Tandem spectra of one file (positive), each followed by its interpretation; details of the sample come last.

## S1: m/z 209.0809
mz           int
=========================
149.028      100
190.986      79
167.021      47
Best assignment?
Tentative composition C11H13O4+. Some main peaks are unassigned, so the spectrum may be mixed. Observed at 4.4 min.

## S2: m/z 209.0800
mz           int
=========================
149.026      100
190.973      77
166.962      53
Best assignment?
Tentative composition C11H13O4+. Some main peaks are unassigned, so the spectrum may be mixed. Observed at 5.0 min.

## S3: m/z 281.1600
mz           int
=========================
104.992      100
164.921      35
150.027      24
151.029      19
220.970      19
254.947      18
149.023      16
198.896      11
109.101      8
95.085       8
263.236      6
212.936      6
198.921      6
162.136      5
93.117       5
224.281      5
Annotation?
Fragments with one fitting formula: 95.085 C7H11+. Observed at 6.8 min.

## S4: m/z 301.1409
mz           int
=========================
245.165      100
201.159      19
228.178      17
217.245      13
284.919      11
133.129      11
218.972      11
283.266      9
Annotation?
Tentative composition C16H22NaO4+. Observed at 6.3 min.

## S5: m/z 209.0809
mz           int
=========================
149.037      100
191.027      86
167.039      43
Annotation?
Tentative composition C11H13O4+. This scan alone may not settle the call. Some main peaks are unassigned, so the spectrum may be mixed. Observed at 4.8 min.

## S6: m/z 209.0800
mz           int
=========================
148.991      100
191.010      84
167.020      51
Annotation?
Tentative composition C11H13O4+. This scan alone may not settle the call. Some main peaks are unassigned, so the spectrum may be mixed. Observed at 5.4 min.

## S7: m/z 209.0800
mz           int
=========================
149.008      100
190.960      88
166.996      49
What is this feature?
Tentative composition C11H13O4+. This scan alone may not settle the call. Some main peaks are unassigned, so the spectrum may be mixed. Observed at 5.5 min.

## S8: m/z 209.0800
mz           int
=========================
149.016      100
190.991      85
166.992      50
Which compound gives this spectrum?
Tentative composition C11H13O4+. This scan alone may not settle the call. Some main peaks are unassigned, so the spectrum may be mixed. Observed at 6.1 min.

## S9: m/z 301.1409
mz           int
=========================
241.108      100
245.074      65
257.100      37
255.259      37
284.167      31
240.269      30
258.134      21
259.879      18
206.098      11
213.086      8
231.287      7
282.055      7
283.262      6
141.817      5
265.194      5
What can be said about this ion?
Composition C16H22NaO4+; not identified further. Another ion of the same compound would help confirm this. Observed at 6.8 min.

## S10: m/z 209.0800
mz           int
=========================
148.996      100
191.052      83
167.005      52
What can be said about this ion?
Tentative composition C11H13O4+. This scan alone may not settle the call. Some main peaks are unassigned, so the spectrum may be mixed. Observed at 6.0 min.

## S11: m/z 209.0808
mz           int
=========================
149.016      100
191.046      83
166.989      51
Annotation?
Tentative composition C11H13O4+. This scan alone may not settle the call. Some main peaks are unassigned, so the spectrum may be mixed. Observed at 4.7 min.

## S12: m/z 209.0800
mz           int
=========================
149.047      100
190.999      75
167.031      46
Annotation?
Tentative composition C11H13O4+. This scan alone may not settle the call. Some main peaks are unassigned, so the spectrum may be mixed. Observed at 6.3 min.

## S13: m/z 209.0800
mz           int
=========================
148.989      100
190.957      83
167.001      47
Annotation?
Tentative composition C11H13O4+. Some main peaks are unassigned, so the spectrum may be mixed. Observed at 5.8 min.

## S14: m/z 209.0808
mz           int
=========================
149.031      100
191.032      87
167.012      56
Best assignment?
Likely calcium adduct ion: CaC5H17N2O4+. This scan alone may not settle the call. (p = 0.64). Observed at 5.1 min.

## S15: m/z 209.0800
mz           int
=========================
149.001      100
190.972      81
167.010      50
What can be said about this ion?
Tentative composition C11H13O4+. This scan alone may not settle the call. Some main peaks are unassigned, so the spectrum may be mixed. Observed at 6.8 min.

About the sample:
MS platform: LTQ Velos ETD
Study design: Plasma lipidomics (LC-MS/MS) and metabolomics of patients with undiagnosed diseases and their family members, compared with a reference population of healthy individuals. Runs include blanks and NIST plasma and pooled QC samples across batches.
Method: LC-MS/MS lipidomics, positive mode
Run type: blank
Project: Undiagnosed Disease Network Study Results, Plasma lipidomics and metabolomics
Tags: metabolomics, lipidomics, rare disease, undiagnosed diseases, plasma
